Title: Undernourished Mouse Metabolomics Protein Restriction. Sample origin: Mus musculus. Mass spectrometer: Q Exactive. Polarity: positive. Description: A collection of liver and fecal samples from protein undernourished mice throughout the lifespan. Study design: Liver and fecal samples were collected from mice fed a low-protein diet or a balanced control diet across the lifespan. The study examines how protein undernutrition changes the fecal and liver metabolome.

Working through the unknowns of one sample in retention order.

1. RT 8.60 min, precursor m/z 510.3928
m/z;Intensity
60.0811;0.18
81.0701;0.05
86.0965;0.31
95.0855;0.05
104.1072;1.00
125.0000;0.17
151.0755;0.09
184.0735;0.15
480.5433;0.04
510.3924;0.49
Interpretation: Ion C26H57NO6P+, likely [M+H]+ of C26H56NO6P; structure open. Class: Glycerophospholipids. Confidence 0.89.
Peak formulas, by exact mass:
510.3924 = C26H57NO6P+ (precursor)
184.0735 = C5H15NO4P+
151.0755 = C9H11O2+
125.0000 = C2H6O4P+
104.1072 = C5H14NO+
95.0855 = C7H11+
86.0965 = C5H12N+
81.0701 = C6H9+
60.0811 = C3H10N+

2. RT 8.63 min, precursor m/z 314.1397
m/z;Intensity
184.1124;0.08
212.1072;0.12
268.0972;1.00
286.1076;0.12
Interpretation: Tentatively Coumarin 314, CCOC(=O)c1cc2cc3c4c(c2oc1=O)CCCN4CCC3 (C18H19NO4, [M+H]+). Class: Coumarins and derivatives. Confidence 0.52.
Possible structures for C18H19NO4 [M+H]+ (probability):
Coumarin 314, CCOC(=O)c1cc2cc3c4c(c2oc1=O)CCCN4CCC3 52%
not listed 48%
Peak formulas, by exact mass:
286.1076 = C16H16NO4+ (loss of C2H4)
268.0972 = C16H14NO3+ (loss of C2H6O)
212.1072 = C14H14NO+
184.1124 = C13H14N+

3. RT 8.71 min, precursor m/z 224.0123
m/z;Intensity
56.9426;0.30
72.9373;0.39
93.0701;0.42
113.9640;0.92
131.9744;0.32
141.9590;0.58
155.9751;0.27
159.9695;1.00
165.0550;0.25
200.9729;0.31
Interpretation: Likely inorganic or metal-containing ion. Confidence 0.80.

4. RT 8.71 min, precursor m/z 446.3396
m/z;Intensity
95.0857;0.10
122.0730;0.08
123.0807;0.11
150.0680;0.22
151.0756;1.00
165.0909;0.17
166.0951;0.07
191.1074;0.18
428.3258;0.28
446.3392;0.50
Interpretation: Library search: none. No confident formula. By mass alone: 123.0807 C8H11O+, 95.0857 C7H11+.

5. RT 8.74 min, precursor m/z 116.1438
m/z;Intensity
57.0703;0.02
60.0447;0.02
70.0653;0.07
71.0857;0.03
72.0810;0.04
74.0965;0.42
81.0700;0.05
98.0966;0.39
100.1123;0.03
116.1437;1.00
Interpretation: Ion C7H18N+, likely [M+H]+ of C7H17N; structure open.

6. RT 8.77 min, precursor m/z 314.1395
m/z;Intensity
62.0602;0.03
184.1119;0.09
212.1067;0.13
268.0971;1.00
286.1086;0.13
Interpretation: Tentatively Coumarin 314, CCOC(=O)c1cc2cc3c4c(c2oc1=O)CCCN4CCC3 (C18H19NO4, [M+H]+). Class: Coumarins and derivatives. Confidence 0.52.
Possible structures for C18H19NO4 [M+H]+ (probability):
Coumarin 314, CCOC(=O)c1cc2cc3c4c(c2oc1=O)CCCN4CCC3 52%
not listed 48%
Peak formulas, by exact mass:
286.1086 = C16H16NO4+ (loss of C2H4)
268.0971 = C16H14NO3+ (loss of C2H6O)
212.1067 = C14H14NO+
184.1119 = C13H14N+

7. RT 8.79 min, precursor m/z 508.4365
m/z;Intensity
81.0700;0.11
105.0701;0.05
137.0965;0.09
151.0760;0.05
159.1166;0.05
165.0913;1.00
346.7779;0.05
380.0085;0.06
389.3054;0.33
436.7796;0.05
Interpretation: Ion C31H58NO4+, likely [M+NH4]+ of C31H54O4; structure open. Confidence 0.81.
Peak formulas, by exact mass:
165.0913 = C10H13O2+
159.1166 = C12H15+
151.0760 = C9H11O2+
137.0965 = C9H13O+
105.0701 = C8H9+
81.0700 = C6H9+

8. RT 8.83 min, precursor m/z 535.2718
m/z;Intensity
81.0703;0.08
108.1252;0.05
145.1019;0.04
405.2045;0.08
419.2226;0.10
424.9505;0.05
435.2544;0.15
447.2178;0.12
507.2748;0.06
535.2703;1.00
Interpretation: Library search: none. Tentative formulas, best first: C33H35N4O3+ (69% of fragment height). Mass differences fit CO to 507.2748. By mass alone: 145.1019 C11H13+, 81.0703 C6H9+.

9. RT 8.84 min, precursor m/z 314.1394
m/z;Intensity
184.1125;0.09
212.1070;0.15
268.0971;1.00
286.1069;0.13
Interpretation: Tentatively Coumarin 314, CCOC(=O)c1cc2cc3c4c(c2oc1=O)CCCN4CCC3 (C18H19NO4, [M+H]+). Class: Coumarins and derivatives. Confidence 0.52.
Possible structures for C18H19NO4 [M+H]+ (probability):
Coumarin 314, CCOC(=O)c1cc2cc3c4c(c2oc1=O)CCCN4CCC3 52%
not listed 48%
Peak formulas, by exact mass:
286.1069 = C16H16NO4+ (loss of C2H4)
268.0971 = C16H14NO3+ (loss of C2H6O)
212.1070 = C14H14NO+
184.1125 = C13H14N+

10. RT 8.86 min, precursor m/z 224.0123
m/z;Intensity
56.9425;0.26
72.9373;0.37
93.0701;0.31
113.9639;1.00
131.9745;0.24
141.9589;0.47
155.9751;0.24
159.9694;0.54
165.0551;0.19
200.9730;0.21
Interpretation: Likely inorganic or metal-containing ion. Confidence 0.80.

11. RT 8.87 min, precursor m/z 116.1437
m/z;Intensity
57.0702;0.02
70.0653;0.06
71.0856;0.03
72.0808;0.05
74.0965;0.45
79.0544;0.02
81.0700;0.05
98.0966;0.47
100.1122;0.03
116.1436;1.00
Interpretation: Ion C7H18N+, likely [M+H]+ of C7H17N; structure open.

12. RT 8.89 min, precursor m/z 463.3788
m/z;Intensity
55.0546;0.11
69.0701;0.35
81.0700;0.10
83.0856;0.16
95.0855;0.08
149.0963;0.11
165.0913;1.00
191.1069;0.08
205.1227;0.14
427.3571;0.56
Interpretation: [M+H]+ of C29H50O4; a weak lead is Cc1c(C)c2c(c(C)c1O)CCC(C)(CCCC(C)CCCC(C)(O)CCCC(C)(C)O)O2 or something close to it. Class: Prenol lipids. Confidence 0.51.
Possible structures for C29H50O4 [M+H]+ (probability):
Cc1c(C)c2c(c(C)c1O)CCC(C)(CCCC(C)CCCC(C)(O)CCCC(C)(C)O)O2 15%
Cc1c(C)c2c(c(C)c1O)CCC(C)(CCCC(C)CC(O)CC(C)CCCC(C)(C)O)O2 5%
not listed 80%
Peak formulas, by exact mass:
427.3571 = C29H47O2+ (loss of 2 H2O)
205.1227 = C13H17O2+
191.1069 = C12H15O2+
165.0913 = C10H13O2+
149.0963 = C10H13O+
95.0855 = C7H11+
83.0856 = C6H11+
81.0700 = C6H9+
69.0701 = C5H9+
55.0546 = C4H7+

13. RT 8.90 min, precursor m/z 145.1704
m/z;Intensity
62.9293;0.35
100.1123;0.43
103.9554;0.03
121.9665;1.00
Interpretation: Ion C8H21N2+, likely [M+H]+ of C8H20N2; structure open. Some main peaks are unassigned, so the spectrum may be mixed.

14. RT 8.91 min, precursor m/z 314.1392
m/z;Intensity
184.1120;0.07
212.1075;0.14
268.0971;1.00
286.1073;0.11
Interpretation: Tentatively Coumarin 314, CCOC(=O)c1cc2cc3c4c(c2oc1=O)CCCN4CCC3 (C18H19NO4, [M+H]+). Class: Coumarins and derivatives. Confidence 0.52.
Possible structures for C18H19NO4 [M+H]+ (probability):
Coumarin 314, CCOC(=O)c1cc2cc3c4c(c2oc1=O)CCCN4CCC3 52%
not listed 48%
Peak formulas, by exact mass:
286.1073 = C16H16NO4+ (loss of C2H4)
268.0971 = C16H14NO3+ (loss of C2H6O)
212.1075 = C14H14NO+
184.1120 = C13H14N+

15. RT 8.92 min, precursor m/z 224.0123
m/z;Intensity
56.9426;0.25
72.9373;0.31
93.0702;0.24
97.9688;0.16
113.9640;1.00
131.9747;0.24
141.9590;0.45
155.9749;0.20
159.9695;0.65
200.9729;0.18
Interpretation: Likely inorganic or metal-containing ion. Confidence 0.80.

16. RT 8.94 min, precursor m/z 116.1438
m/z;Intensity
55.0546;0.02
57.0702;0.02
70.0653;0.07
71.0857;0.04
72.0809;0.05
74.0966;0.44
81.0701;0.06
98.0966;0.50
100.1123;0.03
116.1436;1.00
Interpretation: Ion C7H18N+, likely [M+H]+ of C7H17N; structure open.

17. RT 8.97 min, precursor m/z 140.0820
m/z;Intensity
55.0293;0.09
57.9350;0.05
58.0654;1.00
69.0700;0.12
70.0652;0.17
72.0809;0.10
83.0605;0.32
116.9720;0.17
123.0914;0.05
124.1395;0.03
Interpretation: Ion C6H10N3O+, likely [M+H]+ of C6H9N3O; structure open. Confidence 0.73.
Peak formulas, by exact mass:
83.0605 = C4H7N2+ (loss of C2H3NO)
72.0809 = C4H10N+ (loss of C2N2O)
70.0652 = C4H8N+ (loss of C2H2N2O)
69.0700 = C5H9+ (loss of CHN3O)
58.0654 = C3H8N+ (loss of C3H2N2O)
55.0293 = C2H3N2+ (loss of C4H7NO)

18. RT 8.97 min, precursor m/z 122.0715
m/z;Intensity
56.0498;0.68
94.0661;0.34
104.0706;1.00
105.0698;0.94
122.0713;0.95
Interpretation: Composition C6H8N3+; not identified further. This scan alone may not settle the call.

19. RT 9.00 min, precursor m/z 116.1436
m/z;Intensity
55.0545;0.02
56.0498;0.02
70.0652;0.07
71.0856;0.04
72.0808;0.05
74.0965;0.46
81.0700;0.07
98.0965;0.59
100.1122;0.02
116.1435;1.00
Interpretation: Ion C7H18N+, likely [M+H]+ of C7H17N; structure open.

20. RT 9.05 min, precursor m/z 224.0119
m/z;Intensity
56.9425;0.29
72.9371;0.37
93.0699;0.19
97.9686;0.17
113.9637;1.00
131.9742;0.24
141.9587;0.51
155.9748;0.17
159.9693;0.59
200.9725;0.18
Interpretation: Likely inorganic or metal-containing ion. Confidence 0.80.

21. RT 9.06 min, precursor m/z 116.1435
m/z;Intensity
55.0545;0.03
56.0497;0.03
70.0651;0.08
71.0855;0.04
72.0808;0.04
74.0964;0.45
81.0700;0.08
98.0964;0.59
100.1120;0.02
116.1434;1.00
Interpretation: Ion C7H18N+, likely [M+H]+ of C7H17N; structure open.

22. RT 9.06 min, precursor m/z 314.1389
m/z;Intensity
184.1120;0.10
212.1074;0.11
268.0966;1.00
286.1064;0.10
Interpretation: Tentatively Coumarin 314, CCOC(=O)c1cc2cc3c4c(c2oc1=O)CCCN4CCC3 (C18H19NO4, [M+H]+). Class: Coumarins and derivatives. Confidence 0.52.
Possible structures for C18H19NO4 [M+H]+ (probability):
Coumarin 314, CCOC(=O)c1cc2cc3c4c(c2oc1=O)CCCN4CCC3 52%
not listed 48%
Peak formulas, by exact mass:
268.0966 = C16H14NO3+ (loss of C2H6O)
212.1074 = C14H14NO+
184.1120 = C13H14N+

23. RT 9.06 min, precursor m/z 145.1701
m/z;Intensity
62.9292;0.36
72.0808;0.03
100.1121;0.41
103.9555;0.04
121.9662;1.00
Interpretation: Ion C8H21N2+, likely [M+H]+ of C8H20N2; structure open. Some main peaks are unassigned, so the spectrum may be mixed.

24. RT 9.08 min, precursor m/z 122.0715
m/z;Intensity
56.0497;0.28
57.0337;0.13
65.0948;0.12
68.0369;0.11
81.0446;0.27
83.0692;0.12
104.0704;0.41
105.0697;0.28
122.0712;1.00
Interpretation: Ion formula probably C6H8N3+.

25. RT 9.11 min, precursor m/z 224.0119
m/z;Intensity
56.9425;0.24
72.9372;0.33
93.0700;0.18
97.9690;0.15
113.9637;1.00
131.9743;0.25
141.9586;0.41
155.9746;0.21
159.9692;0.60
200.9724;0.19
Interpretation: Likely inorganic or metal-containing ion. Confidence 0.80.

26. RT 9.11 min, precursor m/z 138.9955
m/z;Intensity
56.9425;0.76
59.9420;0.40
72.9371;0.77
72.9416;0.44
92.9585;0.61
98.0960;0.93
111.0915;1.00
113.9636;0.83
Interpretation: Likely inorganic or metal-containing ion. Confidence 0.80.

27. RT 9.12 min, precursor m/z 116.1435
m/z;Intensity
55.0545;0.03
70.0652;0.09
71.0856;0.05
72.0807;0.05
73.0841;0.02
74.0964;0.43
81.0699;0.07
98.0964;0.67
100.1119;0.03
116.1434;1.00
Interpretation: Ion C7H18N+, likely [M+H]+ of C7H17N; structure open.

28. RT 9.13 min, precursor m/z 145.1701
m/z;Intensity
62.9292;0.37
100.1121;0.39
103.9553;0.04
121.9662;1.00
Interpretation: Ion C8H21N2+, likely [M+H]+ of C8H20N2; structure open. Some main peaks are unassigned, so the spectrum may be mixed.

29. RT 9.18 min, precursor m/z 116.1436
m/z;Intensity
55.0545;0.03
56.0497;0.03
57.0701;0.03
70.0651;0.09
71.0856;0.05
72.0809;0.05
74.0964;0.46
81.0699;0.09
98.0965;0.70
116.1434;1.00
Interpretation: Ion C7H18N+, likely [M+H]+ of C7H17N; structure open.

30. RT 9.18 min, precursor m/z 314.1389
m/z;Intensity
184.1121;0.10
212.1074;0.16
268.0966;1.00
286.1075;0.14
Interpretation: Tentatively Coumarin 314, CCOC(=O)c1cc2cc3c4c(c2oc1=O)CCCN4CCC3 (C18H19NO4, [M+H]+). Class: Coumarins and derivatives. Confidence 0.52.
Possible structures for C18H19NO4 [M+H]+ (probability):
Coumarin 314, CCOC(=O)c1cc2cc3c4c(c2oc1=O)CCCN4CCC3 52%
not listed 48%
Peak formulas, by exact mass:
286.1075 = C16H16NO4+ (loss of C2H4)
268.0966 = C16H14NO3+ (loss of C2H6O)
212.1074 = C14H14NO+
184.1121 = C13H14N+
